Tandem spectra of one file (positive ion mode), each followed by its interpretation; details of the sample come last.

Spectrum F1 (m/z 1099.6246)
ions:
  70.0660: 999  # C4H8N+
  86.0972: 418  # C5H12N+
  136.0761: 489  # C8H10NO+
  155.0820: 728  # C7H11N2O2+
  183.1496: 795  # C10H19N2O+
  185.1655: 328  # C10H21N2O+
  217.1349: 315  # C13H17N2O+
  252.1348: 234  # C12H18N3O3+
  337.2253: 504  # C17H29N4O3+
  365.2191: 283
ID: Best ion formula, uncertain: C57H83N10O12+. Estimated probability 0.60. Eluted at 405 s.

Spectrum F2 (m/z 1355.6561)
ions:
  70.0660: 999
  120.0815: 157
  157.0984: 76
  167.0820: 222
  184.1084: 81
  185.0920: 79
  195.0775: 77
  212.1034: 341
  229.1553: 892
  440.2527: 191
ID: By mass alone: 167.0820 C8H11N2O2+, 120.0815 C8H10N+. No formula scored well. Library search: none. Eluted at 405 s.

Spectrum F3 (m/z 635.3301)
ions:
  70.0660: 860  # C4H8N+
  86.0972: 100  # C5H12N+
  112.0763: 540  # C6H10NO+
  120.0814: 85  # C8H10N+
  214.1079: 85  # C10H16NO4+
  229.1552: 999  # C11H21N2O3+
  232.1183: 230  # C10H18NO5+
  246.1128: 88  # C14H16NO3+
  259.1445: 118  # C15H19N2O2+
  343.1657: 92  # C19H23N2O4+
ID: Likely formula C31H46N4O10 ([M+H]+, ion C31H47N4O10+). Estimated probability 0.76. Eluted at 390 s.

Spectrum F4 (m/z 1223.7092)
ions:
  70.0660: 999  # C4H8N+
  72.0816: 505  # C4H10N+
  120.0813: 824  # C8H10N+
  126.0554: 192  # C6H8NO2+
  169.1334: 186  # C9H17N2O+
  171.1496: 334  # C9H19N2O+
  199.1449: 302  # C10H19N2O2+
  217.1345: 356  # C13H17N2O+
  245.1297: 267  # C14H17N2O2+
  342.1807: 205
ID: Best ion formula, uncertain: C60H95N12O15+. Estimated probability 0.53. Eluted at 403 s.

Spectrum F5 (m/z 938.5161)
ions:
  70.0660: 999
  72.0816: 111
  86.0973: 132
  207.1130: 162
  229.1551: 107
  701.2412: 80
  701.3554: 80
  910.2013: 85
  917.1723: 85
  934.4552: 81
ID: By mass alone: 86.0973 C5H12N+, 72.0816 C4H10N+. No formula scored well. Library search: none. Eluted at 391 s.

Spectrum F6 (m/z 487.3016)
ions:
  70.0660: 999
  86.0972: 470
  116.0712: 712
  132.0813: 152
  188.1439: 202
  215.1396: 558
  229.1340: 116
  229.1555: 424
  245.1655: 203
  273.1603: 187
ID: By mass alone: 132.0813 C9H10N+, 116.0712 C5H10NO2+, 86.0972 C5H12N+. No formula scored well. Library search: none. Eluted at 401 s.

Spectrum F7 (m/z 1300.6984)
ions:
  70.0660: 999  # C4H8N+
  72.0816: 298  # C4H10N+
  155.0818: 534  # C7H11N2O2+
  173.1289: 493  # C8H17N2O2+
  183.1497: 575  # C10H19N2O+
  201.1239: 577  # C9H17N2O3+
  217.1340: 244  # C13H17N2O+
  230.1140: 470  # C9H16N3O4+
  300.1924: 215  # C14H26N3O4+
  337.2242: 325
ID: Best ion formula, uncertain: C64H94N13O16+. Estimated probability 0.59. Eluted at 389 s.

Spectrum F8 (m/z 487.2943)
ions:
  70.0660: 809  # C4H8N+
  86.0971: 87  # C5H12N+
  132.0811: 282  # C9H10N+
  188.1438: 360  # C13H18N+
  215.1395: 999  # C10H19N2O3+
  229.1344: 214  # C14H17N2O+
  245.1652: 327  # C15H21N2O+
  257.1295: 59  # C15H17N2O2+
  273.1602: 408  # C16H21N2O2+
  374.2083: 184  # C20H28N3O4+ (loss of C6H11NO)
ID: Likely formula C26H38N4O5 ([M+H]+, ion C26H39N4O5+). Estimated probability 0.77. Eluted at 396 s.

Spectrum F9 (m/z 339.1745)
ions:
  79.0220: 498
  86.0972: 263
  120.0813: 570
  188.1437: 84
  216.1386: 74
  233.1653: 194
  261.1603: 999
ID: Tentative formulas, best first: C17H27N2O3S+ (score 0.86, explains 97%). If right, neutral C17H26N2O3S, [M+H]+. Under C17H27N2O3S+: main product ions: 261.1603 C15H21N2O2+, 233.1653 C14H21N2O+, 216.1386 C14H18NO+, 188.1437 C13H18N+, 120.0813 C8H10N+, 86.0972 C5H12N+, 79.0220 C2H7OS+. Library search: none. Eluted at 390 s.

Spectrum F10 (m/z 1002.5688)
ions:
  70.0660: 999  # C4H8N+
  86.0972: 225  # C5H12N+
  136.0760: 446  # C8H10NO+
  155.0818: 357  # C7H11N2O2+
  185.1653: 284  # C10H21N2O+
  213.1602: 189  # C11H21N2O2+
  217.1340: 399  # C13H17N2O+
  229.1552: 979  # C11H21N2O3+
  286.1768: 224  # C13H24N3O4+
  383.2296: 385
ID: Best ion formula, uncertain: C52H76N9O11+. Estimated probability 0.78. Eluted at 401 s.

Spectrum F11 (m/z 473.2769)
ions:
  70.0660: 788  # C4H8N+
  86.0972: 99  # C5H12N+
  118.0657: 264  # C8H8N+
  174.1283: 472  # C12H16N+
  215.1185: 340  # C13H15N2O+
  215.1396: 999  # C10H19N2O3+
  231.1497: 773  # C14H19N2O+
  259.1448: 576  # C15H19N2O2+
  360.1930: 284  # C19H26N3O4+ (loss of C6H11NO)
  473.2749: 97  # precursor
ID: Best ion formula, uncertain: C25H37N4O5+. Estimated probability 0.71. Eluted at 399 s.

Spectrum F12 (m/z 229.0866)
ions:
  91.0549: 182  # C7H7+ benzyl/tropylium
  107.0497: 497  # C7H7O+ (loss of C7H6O2)
  111.0446: 63  # C6H7O2+ (loss of C8H6O)
  119.0497: 332  # C8H7O+ (loss of C6H6O2)
  120.0574: 46
  135.0444: 826  # C8H7O2+ (loss of C6H6O)
  165.0703: 68  # C13H9+ (loss of CH2O2 + H2O)
  183.0809: 107  # C13H11O+ (loss of CH2O2)
  211.0758: 102  # C14H11O2+ (loss of H2O)
  229.0864: 999  # precursor
ID: [M+H]+ of C14H12O3, probably O=C1C=C(C=Cc2ccc(O)cc2)C=C(O)C1. Class: Stilbenes. Estimated probability 0.75. Eluted at 403 s.
Chance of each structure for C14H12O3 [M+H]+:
0.75 O=C1C=C(C=Cc2ccc(O)cc2)C=C(O)C1
0.25 none of these

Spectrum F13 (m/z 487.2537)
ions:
  70.0660: 999  # C4H8N+
  86.0972: 558  # C5H12N+
  116.0712: 865  # C5H10NO2+
  120.0813: 120  # C8H10N+
  183.1496: 45  # C10H19N2O+
  215.1395: 96  # C10H19N2O3+
  229.1553: 677  # C11H21N2O3+
  231.1129: 105  # C13H15N2O2+
  245.1665: 31
  263.1402: 74  # C14H19N2O3+
ID: Best ion formula, uncertain: C25H35N4O6+. Estimated probability 0.66. Eluted at 404 s.
Chance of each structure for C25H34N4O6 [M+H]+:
0.14 CC(C)CC(NC(=O)C(Cc1ccccc1)NC(=O)C1CCC(=O)N1)C(=O)N1CCCC1C(=O)O (in silico)
0.86 none of these

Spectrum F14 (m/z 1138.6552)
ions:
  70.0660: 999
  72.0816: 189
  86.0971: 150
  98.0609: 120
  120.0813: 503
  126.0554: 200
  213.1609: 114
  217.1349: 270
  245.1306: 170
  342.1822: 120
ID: By mass alone: 126.0554 C6H8NO2+, 120.0813 C8H10N+, 98.0609 C5H8NO+, 86.0971 C5H12N+, 72.0816 C4H10N+. No formula scored well. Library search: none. Eluted at 399 s.

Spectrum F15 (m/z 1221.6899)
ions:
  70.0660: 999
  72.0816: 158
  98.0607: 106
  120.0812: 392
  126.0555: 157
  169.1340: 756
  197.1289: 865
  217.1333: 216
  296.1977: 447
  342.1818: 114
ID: By mass alone: 169.1340 C9H17N2O+, 126.0555 C6H8NO2+, 120.0812 C8H10N+, 98.0607 C5H8NO+. No formula scored well. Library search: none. Eluted at 393 s.

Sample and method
MS platform: Q Exactive
Preparation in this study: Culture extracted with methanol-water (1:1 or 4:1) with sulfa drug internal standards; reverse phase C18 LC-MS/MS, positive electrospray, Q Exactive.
Treatment: chemical mixture added
Method: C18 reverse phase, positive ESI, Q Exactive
Extract: methanol-water 1:1
Run type: medium control
Time: 18 h
Study: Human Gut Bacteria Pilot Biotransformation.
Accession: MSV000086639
